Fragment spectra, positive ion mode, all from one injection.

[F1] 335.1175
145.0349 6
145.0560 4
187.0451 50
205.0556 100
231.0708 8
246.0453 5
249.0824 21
Ranked ion formulas (unconfirmed): C15H19N4O3S+, score 0.29. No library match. tR 4.6 min.

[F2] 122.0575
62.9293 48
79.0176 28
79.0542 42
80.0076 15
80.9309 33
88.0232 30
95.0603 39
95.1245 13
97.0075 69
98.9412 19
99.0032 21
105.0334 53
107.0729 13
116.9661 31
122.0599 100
Ion formula probably C7H8NO+. tR 7.5 min.

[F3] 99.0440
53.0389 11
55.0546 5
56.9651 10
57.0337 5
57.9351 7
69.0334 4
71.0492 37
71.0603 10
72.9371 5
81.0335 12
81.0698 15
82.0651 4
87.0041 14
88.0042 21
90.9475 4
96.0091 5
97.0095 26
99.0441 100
Ion formula probably C5H7O2+. tR 7.6 min.

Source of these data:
Sample origin: Homo sapiens
Sample metadata: method: LC-MS/MS positive, data-dependent MS2 setting IE0; material: plasma
Study: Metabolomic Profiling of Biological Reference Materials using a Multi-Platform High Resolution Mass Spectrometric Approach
Keywords: Metabolomics, Biofluid
MassIVE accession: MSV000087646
